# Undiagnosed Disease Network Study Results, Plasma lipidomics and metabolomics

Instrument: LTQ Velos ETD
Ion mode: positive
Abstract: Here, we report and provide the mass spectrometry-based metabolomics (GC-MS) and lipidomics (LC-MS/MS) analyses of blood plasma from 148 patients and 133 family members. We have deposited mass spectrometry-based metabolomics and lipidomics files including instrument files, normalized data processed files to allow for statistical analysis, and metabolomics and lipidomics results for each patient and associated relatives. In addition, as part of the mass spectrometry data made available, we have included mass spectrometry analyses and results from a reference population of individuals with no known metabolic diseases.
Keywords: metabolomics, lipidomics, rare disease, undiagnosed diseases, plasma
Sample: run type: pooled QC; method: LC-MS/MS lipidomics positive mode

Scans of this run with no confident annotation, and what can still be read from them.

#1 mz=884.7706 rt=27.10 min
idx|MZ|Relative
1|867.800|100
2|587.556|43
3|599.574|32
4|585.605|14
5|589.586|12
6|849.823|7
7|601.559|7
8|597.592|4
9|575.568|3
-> Ion formula probably C56H102NO6+. A better scan would help confirm this. Much of the strong signal is not assigned to this ion.

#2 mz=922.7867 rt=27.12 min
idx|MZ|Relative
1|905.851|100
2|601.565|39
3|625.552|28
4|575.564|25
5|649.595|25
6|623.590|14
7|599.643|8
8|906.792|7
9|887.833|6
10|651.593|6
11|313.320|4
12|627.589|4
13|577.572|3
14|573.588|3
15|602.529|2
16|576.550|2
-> Ion formula probably C59H104NO6+.

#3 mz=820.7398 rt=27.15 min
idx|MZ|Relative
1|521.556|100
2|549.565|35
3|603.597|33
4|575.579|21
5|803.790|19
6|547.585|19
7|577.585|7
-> Ion formula probably C51H98NO6+. A better scan would help confirm this. Estimated probability 0.71.
Annotated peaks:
  575.579: C39H75O2+
  547.585: C38H75O+

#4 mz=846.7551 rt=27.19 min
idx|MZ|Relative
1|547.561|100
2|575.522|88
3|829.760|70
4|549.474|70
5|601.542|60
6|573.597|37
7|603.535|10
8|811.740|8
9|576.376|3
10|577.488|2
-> Ion formula probably C53H100NO6+.

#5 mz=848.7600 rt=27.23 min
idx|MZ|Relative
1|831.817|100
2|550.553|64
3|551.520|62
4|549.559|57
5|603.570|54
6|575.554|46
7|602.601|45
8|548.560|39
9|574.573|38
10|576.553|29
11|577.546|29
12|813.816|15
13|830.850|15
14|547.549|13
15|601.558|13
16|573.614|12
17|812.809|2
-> Ion formula probably C53H100NO6+. The selected precursor is its M+2 isotope peak.

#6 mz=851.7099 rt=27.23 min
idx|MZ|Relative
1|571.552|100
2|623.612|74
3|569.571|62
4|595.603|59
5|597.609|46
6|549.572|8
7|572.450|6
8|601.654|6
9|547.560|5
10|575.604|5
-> Composition C53H96NaO6+; not identified further. A better scan would help confirm this.

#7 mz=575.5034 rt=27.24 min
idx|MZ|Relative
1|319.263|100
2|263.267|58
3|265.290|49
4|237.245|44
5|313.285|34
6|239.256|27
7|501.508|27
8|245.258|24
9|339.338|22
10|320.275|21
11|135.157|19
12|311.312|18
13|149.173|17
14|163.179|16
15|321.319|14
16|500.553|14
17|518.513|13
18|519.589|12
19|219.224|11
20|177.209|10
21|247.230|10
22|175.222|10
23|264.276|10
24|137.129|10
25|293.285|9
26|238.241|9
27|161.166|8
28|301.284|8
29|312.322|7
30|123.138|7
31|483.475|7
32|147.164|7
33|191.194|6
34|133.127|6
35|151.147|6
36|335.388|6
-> Ion formula probably C37H67O4+.

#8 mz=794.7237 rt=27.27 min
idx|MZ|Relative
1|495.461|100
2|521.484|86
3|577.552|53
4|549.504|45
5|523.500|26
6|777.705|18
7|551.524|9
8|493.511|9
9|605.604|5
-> Ion formula probably C49H96NO6+. A better scan would help confirm this.

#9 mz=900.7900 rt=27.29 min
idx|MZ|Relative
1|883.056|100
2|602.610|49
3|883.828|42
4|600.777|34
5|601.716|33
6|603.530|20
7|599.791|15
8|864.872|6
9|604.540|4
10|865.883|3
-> Ion formula probably C57H104NO6+. The selected precursor is its M+2 isotope peak.

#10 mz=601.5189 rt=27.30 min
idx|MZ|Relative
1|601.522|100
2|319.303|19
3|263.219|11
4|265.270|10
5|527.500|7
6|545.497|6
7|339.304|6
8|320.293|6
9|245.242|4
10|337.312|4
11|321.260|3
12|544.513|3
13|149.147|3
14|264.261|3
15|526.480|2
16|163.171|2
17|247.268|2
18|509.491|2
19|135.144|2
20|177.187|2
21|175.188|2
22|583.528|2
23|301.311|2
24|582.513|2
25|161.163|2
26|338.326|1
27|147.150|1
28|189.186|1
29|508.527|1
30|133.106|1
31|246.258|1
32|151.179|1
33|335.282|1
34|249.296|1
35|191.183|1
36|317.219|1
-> Ion formula probably C39H69O4+. A better scan would help confirm this.

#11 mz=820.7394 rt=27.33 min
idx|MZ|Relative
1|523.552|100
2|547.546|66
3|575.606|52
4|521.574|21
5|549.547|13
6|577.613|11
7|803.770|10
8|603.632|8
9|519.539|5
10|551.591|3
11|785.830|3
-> Composition C51H98NO6+; not identified further. A better scan would help confirm this.

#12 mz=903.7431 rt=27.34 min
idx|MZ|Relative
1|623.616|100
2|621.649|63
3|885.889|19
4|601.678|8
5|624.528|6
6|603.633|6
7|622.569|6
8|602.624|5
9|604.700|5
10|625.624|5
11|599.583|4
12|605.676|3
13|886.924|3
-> Ion C57H100NaO6+, likely [M+Na]+ of C57H100O6; structure open. A better scan would help confirm this. Estimated probability 0.92.
Annotated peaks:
  623.616: C44H79O+

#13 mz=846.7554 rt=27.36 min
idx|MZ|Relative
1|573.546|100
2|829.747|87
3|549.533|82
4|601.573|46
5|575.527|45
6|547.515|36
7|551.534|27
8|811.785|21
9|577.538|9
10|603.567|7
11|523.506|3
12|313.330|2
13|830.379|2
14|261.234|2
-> Ion formula probably C53H100NO6+.

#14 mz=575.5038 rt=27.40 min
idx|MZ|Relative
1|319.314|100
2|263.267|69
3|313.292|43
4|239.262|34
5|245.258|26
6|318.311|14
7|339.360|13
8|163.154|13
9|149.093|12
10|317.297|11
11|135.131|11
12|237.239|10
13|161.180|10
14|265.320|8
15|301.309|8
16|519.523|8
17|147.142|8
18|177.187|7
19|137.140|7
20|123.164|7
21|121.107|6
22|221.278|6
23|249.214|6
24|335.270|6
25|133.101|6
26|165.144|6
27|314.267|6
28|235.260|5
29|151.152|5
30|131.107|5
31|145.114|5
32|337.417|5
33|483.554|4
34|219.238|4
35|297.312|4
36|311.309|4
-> Composition C37H67O4+; not identified further. A better scan would help confirm this.

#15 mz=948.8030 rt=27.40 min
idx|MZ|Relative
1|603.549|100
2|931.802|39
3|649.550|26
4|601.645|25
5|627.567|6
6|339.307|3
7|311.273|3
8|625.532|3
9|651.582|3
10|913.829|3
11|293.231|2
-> Composition C61H106NO6+; not identified further. Likely class: Glycerolipids. A better scan would help confirm this. Estimated probability 0.98.
Annotated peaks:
  931.802: C61H105NO5+•
  603.549: C43H71O+

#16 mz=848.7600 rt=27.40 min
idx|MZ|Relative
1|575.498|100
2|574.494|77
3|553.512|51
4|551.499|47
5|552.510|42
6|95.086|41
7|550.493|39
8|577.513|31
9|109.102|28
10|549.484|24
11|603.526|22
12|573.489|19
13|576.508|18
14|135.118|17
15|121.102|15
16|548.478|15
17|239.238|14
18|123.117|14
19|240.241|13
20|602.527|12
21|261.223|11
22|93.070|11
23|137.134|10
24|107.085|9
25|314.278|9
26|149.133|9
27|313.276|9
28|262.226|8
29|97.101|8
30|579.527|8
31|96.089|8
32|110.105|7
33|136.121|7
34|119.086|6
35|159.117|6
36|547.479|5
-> Composition C53H100NO6+; not identified further. The selected precursor is its M+2 isotope peak.
